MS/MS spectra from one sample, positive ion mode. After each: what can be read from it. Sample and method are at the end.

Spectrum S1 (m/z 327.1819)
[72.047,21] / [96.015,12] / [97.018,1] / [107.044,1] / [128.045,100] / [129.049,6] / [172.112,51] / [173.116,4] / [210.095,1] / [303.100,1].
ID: Formula candidates: C18H23N4O2+ 0.72. Top candidate: [M+H]+ of C18H22N4O2. If C18H23N4O2+: peaks explained: 172.112 C12H14N+, 128.045 C4H6N3O2+. Elutes at 24 s.

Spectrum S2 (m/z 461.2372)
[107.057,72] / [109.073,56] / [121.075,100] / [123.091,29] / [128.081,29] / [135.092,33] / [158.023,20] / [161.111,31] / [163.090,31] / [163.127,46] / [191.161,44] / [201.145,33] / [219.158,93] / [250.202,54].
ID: Small ions: 135.092 C8H11N2+, 128.081 C5H10N3O+. Elutes at 43 s.

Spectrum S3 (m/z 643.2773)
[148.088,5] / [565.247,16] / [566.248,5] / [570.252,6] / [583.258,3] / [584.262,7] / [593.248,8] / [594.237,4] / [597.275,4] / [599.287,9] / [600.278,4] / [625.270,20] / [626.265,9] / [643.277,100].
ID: Ion C35H39N4O8+, likely [M+H]+ of C35H38N4O8; structure open. Elutes at 54 s.

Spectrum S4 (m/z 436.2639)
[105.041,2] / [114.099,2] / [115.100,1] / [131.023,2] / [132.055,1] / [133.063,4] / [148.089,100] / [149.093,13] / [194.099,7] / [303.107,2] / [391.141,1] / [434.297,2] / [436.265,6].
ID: Formula candidates: C23H38N3O3S+ 0.13. Elutes at 55 s.

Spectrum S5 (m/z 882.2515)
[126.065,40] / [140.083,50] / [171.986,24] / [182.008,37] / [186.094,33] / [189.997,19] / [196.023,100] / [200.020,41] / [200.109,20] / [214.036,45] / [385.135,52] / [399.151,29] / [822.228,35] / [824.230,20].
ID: Precursor loses C2H4O2 to 822.228. Elutes at 61 s.

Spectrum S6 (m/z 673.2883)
[507.195,5] "C34H25N3O2+•" / [539.226,6] / [540.228,6] "C35H30N3O3+ (CH11NO6 lost)" / [580.231,6] "C30H34N3O9+ (C6H7N lost)" / [597.262,8] "C35H37N2O7+ (CH4N2O2 lost)" / [600.265,7] / [613.266,8] "C34H37N4O7+ (C2H4O2 lost)" / [629.298,14] "C35H41N4O7+ (CO2 lost)" / [630.320,6] / [639.245,27] "C35H35N4O8+ (CH6O lost)" / [640.260,8] / [641.261,12] "C35H37N4O8+ (CH4O lost)" / [642.259,9] / [673.288,100] "precursor".
ID: Best ion formula, uncertain: C36H41N4O9+. (p = 0.82). Elutes at 66 s.

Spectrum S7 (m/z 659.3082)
[513.247,2] "C29H37O8+ (C7H6N4 lost)" / [542.287,2] / [555.256,5] "C29H37N3O8+•" / [583.293,3] / [586.280,15] "C35H40NO7+ (CH3N3O lost)" / [587.282,6] / [595.254,3] "C34H35N4O6+ (C2H8O2 lost)" / [599.287,3] "C34H39N4O6+ (C2H4O2 lost)" / [613.304,5] "C35H41N4O6+ (CH2O2 lost)" / [614.304,2] / [615.317,18] "C35H43N4O6+ (CO2 lost)" / [616.322,9] / [627.282,3] "C35H39N4O7+ (CH4O lost)" / [659.308,100] "precursor".
ID: Ion C36H43N4O8+, likely [M+H]+ of C36H42N4O8; structure open. Likely class: Tetrapyrroles and derivatives. (p = 0.81). Elutes at 102 s.

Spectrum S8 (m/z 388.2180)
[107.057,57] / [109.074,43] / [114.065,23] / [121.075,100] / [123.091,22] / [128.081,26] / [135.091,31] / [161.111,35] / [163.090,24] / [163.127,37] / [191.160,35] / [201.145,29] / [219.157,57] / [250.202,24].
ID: Small ions: 135.091 C8H11N2+, 128.081 C5H10N3O+. Elutes at 107 s.

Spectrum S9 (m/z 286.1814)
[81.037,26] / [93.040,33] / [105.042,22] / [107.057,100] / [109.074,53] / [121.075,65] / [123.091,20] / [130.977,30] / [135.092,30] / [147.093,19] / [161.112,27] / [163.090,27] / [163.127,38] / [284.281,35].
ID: Unassigned. Elutes at 109 s.

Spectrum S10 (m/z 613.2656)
[467.202,6] / [468.211,4] "C25H30N3O6+ (C9H7NO lost)" / [496.244,4] / [539.228,3] "C31H31N4O5+ (C3H6O2 lost)" / [540.235,20] "C31H32N4O5+•" / [541.238,7] / [553.245,7] "C32H33N4O5+ (C2H4O2 lost)" / [554.245,3] / [567.259,15] "C33H35N4O5+ (CH2O2 lost)" / [568.268,5] "C33H36N4O5+•" / [569.275,30] "C33H37N4O5+ (CO2 lost)" / [570.278,11] / [571.278,3] / [613.266,100] "precursor".
ID: Ion C34H37N4O7+, likely [M+H]+ of C34H36N4O7; structure open. Likely class: Tetrapyrroles and derivatives. (p = 0.78). Elutes at 144 s.
Candidates for C34H36N4O7 [M+H]+, with the chance of each: 0.06 COC(=O)CCC1=C(C)C2=NC1=CC1=NC(=CC3=C(O)C(C)(C(=O)O)C(=CC4=NC(=C2)C(C)=C4C)N3)C(C)=C1CCC(=O)OC (in silico) | 0.04 CCC1=C(C)C2=CC3=NC(=C(C)C3=C(C)O)C=C3NC(=C(CC(=O)O)C4=NC(=CC1=N2)C(C)=C4C(=O)O)C(CCC(=O)O)C3C (in silico) | 0.90 none of these

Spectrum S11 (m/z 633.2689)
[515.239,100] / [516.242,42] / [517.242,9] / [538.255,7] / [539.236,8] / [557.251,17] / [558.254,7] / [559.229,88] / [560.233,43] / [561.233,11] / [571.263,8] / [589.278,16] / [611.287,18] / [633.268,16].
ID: Best ion formula, uncertain: C35H38N4NaO6+. Elutes at 164 s.

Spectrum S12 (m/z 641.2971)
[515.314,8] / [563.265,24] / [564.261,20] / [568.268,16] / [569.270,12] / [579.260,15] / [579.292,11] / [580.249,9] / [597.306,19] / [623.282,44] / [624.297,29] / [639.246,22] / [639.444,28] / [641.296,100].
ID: Precursor loses CO2 to 597.306. Elutes at 169 s.

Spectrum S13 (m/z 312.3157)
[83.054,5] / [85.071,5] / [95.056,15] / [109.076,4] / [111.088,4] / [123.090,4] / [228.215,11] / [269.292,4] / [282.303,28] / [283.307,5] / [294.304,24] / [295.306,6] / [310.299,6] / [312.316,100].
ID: Precursor loses H2O to 294.304. Small ions: 109.076 C6H9N2+. Elutes at 207 s.

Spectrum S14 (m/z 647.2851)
[485.223,4] / [539.240,100] / [540.243,43] / [541.249,8] / [549.287,5] "C34H37N4O3+ (C2H3NaO3 lost)" / [571.266,43] "C34H36N4NaO3+ (C2H4O3 lost)" / [572.271,18] / [573.259,6] / [601.260,5] / [603.296,5] "C35H40N4NaO4+ (CO2 lost)" / [629.281,6] / [630.285,4] / [645.247,23] / [647.282,17] "precursor".
ID: Ion C36H40N4NaO6+, likely [M+Na]+ of C36H40N4O6; structure open. Likely class: Tetrapyrroles and derivatives. This ion alone may not settle the call. (p = 0.89). Elutes at 231 s.

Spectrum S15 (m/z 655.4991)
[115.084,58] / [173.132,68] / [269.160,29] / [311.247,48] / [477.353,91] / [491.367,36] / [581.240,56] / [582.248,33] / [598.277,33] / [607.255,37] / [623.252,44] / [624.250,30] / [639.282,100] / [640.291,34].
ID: Small ions: 173.132 C13H17+. Elutes at 236 s.

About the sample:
Species: Moorena bouillonii
MS platform: impact HD
Study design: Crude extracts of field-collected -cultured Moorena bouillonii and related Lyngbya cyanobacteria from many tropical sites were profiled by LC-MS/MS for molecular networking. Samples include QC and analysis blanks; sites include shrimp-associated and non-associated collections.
Shrimp association: shrimp
Extract: dichloromethane-methanol (2:1)
Setting: Solomon Islands
Material: cyanobacterial biomass
Data set: Moorena bouillonii extracts
Accession: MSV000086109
